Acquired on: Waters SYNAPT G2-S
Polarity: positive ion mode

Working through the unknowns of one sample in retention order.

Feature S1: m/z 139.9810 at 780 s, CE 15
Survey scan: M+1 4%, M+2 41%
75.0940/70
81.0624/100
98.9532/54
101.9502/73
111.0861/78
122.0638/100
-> Reads as inorganic or metal-containing ion. This scan alone may not settle the call.

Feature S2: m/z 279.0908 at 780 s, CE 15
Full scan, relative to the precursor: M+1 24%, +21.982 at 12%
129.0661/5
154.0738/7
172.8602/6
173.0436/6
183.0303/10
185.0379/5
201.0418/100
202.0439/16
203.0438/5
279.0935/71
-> Precursor loses C6H6 to 201.0418. Best ion formula, uncertain: C18H16OP+. Much of the strong signal is not assigned to this ion.

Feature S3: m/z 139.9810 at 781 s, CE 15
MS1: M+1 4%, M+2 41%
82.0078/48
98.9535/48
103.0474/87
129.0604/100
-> Reads as inorganic or metal-containing ion. This scan alone may not settle the call.

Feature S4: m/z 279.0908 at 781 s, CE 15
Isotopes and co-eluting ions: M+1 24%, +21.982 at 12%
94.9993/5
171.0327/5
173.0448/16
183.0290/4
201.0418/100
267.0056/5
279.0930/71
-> Precursor loses C6H6 to 201.0418. Likely Triphenylphosphine oxide, O=P(c1ccccc1)(c1ccccc1)c1ccccc1 (C18H15OP, [M+H]+). Much of the strong signal is not assigned to this ion.

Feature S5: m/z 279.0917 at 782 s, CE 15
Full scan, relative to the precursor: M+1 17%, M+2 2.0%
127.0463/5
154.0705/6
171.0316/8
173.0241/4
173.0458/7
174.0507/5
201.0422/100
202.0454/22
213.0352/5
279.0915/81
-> Precursor loses C6H6 to 201.0422. The ion is C18H16OP+. This scan alone may not settle the call. Much of the strong signal is not assigned to this ion.

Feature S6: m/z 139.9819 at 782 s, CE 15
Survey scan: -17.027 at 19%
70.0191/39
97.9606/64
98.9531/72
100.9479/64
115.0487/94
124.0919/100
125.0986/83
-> Reads as inorganic or metal-containing ion. This scan alone may not settle the call.

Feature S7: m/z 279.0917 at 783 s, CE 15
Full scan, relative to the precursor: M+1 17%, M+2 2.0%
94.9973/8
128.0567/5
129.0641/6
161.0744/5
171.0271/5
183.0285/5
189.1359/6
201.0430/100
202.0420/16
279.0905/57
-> Precursor loses C6H6 to 201.0430. Best ion formula, uncertain: C18H16OP+. Much of the strong signal is not assigned to this ion.

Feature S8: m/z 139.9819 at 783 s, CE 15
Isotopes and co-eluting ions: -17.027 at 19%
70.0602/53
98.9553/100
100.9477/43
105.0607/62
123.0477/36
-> Reads as inorganic or metal-containing ion. This scan alone may not settle the call.

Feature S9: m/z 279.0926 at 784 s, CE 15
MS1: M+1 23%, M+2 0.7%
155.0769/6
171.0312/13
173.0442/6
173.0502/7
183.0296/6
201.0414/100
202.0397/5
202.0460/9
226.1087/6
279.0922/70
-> The ion is C18H16OP+. This scan alone may not settle the call. Much of the strong signal is not assigned to this ion.

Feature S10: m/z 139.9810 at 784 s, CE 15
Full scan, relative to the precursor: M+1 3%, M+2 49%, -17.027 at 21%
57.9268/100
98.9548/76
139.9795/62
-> Reads as inorganic or metal-containing ion. This scan alone may not settle the call.

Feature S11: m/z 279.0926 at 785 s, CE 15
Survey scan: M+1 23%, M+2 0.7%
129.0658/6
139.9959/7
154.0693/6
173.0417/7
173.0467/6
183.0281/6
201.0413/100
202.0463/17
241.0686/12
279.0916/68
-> The ion is C18H16OP+. Much of the strong signal is not assigned to this ion.

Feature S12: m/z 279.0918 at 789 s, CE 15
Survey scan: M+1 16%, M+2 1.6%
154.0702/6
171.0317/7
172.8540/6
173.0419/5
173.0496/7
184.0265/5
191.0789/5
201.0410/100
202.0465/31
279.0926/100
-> The ion is C18H16OP+. This scan alone may not settle the call. Much of the strong signal is not assigned to this ion.

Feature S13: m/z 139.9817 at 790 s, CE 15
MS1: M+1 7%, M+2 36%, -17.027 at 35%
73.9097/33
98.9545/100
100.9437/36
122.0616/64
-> Reads as inorganic or metal-containing ion. This scan alone may not settle the call.

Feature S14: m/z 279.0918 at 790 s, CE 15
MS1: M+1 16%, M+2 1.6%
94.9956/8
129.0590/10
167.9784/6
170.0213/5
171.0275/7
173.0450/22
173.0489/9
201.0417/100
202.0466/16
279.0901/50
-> Tentatively Triphenylphosphine oxide, O=P(c1ccccc1)(c1ccccc1)c1ccccc1 (C18H15OP, [M+H]+). Much of the strong signal is not assigned to this ion.

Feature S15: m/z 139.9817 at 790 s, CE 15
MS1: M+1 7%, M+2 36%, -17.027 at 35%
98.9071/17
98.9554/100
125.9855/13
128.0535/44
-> Reads as inorganic or metal-containing ion. This scan alone may not settle the call.

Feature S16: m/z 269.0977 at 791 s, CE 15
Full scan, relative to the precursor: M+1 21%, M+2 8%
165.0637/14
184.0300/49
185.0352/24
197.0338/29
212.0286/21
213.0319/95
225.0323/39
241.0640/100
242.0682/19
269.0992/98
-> Precursor loses C2H4 to 241.0640. Best ion formula, uncertain: C17H17OS+. This scan alone may not settle the call. Much of the strong signal is not assigned to this ion.

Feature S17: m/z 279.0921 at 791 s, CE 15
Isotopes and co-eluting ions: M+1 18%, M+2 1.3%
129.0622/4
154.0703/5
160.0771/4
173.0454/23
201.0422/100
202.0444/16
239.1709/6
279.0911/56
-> The ion is C18H16OP+. This scan alone may not settle the call. Much of the strong signal is not assigned to this ion.

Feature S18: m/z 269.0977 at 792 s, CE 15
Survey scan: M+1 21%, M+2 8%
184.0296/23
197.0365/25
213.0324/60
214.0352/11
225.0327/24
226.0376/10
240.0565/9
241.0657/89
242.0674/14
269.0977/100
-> Precursor loses C2H4 to 241.0657. The ion is C17H17OS+. This scan alone may not settle the call.

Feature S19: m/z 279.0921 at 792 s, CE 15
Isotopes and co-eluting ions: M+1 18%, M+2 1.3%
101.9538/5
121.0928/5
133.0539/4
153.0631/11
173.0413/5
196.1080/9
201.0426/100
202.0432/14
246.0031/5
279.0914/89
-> Precursor loses C6H6 to 201.0426. The ion is C18H16OP+. Much of the strong signal is not assigned to this ion.

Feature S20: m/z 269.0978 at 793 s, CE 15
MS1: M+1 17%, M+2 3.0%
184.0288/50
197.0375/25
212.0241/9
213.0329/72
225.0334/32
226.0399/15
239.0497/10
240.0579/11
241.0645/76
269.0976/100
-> Precursor loses C2H4 to 241.0645, C4H8 to 213.0329. Best ion formula, uncertain: C17H17OS+. This scan alone may not settle the call.

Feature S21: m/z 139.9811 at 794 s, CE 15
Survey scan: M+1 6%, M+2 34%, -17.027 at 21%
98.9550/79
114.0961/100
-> Reads as inorganic or metal-containing ion. This scan alone may not settle the call.

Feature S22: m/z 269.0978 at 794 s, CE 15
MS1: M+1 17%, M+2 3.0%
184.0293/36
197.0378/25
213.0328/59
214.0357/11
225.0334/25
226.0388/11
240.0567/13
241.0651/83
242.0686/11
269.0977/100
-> Precursor loses C2H4 to 241.0651, C4H8 to 213.0328. Best ion formula, uncertain: C17H17OS+. This scan alone may not settle the call.

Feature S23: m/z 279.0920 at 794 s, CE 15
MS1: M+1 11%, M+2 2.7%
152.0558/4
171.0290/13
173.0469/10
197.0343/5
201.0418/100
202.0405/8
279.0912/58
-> Likely Triphenylphosphine oxide, O=P(c1ccccc1)(c1ccccc1)c1ccccc1 (C18H15OP, [M+H]+). Much of the strong signal is not assigned to this ion.

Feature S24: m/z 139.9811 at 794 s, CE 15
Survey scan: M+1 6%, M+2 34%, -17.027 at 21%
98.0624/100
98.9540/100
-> Reads as inorganic or metal-containing ion. This scan alone may not settle the call.

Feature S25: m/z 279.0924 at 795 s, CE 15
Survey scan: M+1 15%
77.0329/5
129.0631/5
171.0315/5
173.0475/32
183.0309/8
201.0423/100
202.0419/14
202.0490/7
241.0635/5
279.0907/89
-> Tentatively Triphenylphosphine oxide, O=P(c1ccccc1)(c1ccccc1)c1ccccc1 (C18H15OP, [M+H]+). Much of the strong signal is not assigned to this ion.

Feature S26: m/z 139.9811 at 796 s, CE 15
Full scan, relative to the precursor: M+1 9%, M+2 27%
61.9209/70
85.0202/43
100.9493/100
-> Reads as inorganic or metal-containing ion. This scan alone may not settle the call.

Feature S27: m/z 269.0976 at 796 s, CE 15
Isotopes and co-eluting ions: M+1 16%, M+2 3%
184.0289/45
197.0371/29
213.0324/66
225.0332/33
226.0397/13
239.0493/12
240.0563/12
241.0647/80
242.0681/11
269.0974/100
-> Precursor loses C2H4 to 241.0647. Best ion formula, uncertain: C17H17OS+. This scan alone may not settle the call.

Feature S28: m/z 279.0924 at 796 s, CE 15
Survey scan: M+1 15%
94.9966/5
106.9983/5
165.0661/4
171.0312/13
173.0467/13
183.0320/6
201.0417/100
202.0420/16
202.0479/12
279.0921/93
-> Likely Triphenylphosphine oxide, O=P(c1ccccc1)(c1ccccc1)c1ccccc1 (C18H15OP, [M+H]+). Much of the strong signal is not assigned to this ion.

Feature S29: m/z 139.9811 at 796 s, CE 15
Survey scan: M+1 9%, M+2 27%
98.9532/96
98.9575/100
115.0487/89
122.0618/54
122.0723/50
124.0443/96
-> Reads as inorganic or metal-containing ion. This scan alone may not settle the call.

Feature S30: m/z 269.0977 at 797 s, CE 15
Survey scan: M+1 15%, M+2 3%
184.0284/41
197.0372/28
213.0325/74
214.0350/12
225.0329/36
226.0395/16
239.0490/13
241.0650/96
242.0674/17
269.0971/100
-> Precursor loses C2H4 to 241.0650. The ion is C17H17OS+. This scan alone may not settle the call. Much of the strong signal is not assigned to this ion.

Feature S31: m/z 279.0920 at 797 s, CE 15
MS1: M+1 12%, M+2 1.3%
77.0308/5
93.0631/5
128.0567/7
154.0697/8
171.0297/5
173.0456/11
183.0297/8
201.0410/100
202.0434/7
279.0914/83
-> The ion is C18H16OP+. This scan alone may not settle the call. Much of the strong signal is not assigned to this ion.

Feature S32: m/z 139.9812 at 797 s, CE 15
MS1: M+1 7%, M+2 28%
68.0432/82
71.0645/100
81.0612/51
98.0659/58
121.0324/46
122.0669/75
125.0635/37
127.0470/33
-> Reads as inorganic or metal-containing ion. This scan alone may not settle the call.

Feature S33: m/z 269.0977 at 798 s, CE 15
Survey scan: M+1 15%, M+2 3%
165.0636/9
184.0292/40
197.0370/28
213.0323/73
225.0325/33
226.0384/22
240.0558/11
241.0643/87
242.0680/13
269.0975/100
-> Precursor loses C2H4 to 241.0643. The ion is C17H17OS+. This scan alone may not settle the call. Much of the strong signal is not assigned to this ion.

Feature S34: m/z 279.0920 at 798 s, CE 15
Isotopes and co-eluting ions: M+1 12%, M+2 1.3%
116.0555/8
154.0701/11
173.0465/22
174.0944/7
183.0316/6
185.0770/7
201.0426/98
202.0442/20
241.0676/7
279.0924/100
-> Precursor loses C6H6 to 201.0426. The ion is C18H16OP+. Much of the strong signal is not assigned to this ion.
